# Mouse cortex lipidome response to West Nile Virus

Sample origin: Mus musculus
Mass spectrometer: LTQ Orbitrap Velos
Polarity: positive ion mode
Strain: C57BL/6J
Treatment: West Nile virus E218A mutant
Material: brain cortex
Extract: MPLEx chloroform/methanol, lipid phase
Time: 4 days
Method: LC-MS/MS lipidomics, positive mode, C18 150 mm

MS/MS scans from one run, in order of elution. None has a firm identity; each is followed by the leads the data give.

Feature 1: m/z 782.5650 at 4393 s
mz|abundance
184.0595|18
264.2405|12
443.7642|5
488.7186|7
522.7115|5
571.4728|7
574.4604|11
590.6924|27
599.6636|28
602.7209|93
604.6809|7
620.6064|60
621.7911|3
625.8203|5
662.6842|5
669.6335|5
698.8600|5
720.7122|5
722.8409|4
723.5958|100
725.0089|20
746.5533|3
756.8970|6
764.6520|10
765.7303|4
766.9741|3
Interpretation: Best ion formula, uncertain: C44H81NO8P+.

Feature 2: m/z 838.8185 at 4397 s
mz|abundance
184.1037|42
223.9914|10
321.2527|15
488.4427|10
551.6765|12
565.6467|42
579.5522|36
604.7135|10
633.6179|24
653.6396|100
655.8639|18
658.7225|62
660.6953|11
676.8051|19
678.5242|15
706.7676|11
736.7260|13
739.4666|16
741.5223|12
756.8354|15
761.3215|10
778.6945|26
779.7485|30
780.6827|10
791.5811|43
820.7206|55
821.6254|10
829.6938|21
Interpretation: Best ion formula, uncertain: C53H108NO5+.

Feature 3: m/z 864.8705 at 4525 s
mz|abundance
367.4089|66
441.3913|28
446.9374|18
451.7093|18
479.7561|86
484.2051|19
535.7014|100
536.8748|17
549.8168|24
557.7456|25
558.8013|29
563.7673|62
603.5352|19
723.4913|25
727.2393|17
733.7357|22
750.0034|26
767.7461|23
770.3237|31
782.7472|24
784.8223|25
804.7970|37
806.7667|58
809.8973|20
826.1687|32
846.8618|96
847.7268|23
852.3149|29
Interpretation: Mass differences fit H2O to 846.8618.

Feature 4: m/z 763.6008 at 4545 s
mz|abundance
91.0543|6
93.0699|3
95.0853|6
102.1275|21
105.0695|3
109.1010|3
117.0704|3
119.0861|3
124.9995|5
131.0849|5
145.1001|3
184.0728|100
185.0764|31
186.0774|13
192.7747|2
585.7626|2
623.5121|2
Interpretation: Low-mass fragments fit 102.1275 C6H16N+, 95.0853 C7H11+, 91.0543 C7H7+.

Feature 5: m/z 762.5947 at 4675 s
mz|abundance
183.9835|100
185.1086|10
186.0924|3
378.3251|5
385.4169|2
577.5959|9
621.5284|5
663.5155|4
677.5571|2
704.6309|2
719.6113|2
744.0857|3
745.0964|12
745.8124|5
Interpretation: Best ion formula, uncertain: C42H85NO8P+. A better scan would help confirm this. Some main peaks are unassigned, so the spectrum may be mixed.

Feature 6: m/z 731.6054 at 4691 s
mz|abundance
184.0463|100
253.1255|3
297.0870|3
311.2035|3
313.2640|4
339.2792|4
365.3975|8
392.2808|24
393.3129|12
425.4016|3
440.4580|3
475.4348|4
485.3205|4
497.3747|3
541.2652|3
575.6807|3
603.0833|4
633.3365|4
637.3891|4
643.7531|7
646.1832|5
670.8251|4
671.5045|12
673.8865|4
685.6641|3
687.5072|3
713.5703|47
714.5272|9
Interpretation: Best ion formula, uncertain: C41H84N2O6P+. A better scan would help confirm this.

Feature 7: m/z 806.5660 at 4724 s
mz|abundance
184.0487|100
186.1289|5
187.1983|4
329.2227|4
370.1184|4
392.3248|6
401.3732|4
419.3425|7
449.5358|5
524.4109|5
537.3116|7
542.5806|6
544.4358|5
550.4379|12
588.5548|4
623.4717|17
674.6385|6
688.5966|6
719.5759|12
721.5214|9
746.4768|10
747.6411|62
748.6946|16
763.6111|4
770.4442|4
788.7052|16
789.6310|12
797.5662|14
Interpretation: Tentatively the lipid PC 38:6 (C46H81NO8P, [M]+).

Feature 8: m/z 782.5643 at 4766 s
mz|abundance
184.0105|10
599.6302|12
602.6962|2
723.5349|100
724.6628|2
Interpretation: Best ion formula, uncertain: C42H82NNaO8P+. A better scan would help confirm this.

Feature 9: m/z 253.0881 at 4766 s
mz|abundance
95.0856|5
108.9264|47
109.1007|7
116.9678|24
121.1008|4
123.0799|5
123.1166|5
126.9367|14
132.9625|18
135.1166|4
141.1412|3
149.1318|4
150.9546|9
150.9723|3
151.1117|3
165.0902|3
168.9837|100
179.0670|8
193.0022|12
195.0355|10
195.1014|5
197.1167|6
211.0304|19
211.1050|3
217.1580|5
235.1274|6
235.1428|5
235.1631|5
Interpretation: Low-mass fragments fit 123.1166 C9H15+, 123.0799 C8H11O+, 109.1007 C8H13+, 95.0856 C7H11+.

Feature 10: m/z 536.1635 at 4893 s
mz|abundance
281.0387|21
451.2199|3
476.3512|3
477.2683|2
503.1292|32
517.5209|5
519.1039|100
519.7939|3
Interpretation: Reads as siloxane background ion. A better scan would help confirm this.

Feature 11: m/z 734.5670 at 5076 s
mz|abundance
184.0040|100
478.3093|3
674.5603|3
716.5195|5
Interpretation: The ion is C40H81NO8P+. A better scan would help confirm this.

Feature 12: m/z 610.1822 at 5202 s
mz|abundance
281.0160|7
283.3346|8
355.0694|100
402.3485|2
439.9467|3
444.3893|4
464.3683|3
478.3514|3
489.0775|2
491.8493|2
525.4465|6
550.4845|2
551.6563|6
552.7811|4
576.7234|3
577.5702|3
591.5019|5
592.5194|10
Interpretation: Reads as siloxane background ion. A better scan would help confirm this.

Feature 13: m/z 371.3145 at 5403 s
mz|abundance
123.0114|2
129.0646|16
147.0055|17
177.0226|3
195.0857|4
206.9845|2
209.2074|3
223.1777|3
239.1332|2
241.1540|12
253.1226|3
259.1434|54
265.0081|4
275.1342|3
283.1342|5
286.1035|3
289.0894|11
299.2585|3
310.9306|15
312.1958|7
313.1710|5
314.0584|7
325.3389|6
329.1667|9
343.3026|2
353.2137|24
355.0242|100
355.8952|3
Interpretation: The ion is C22H43O4+. A better scan would help confirm this. Some main peaks are unassigned, so the spectrum may be mixed.
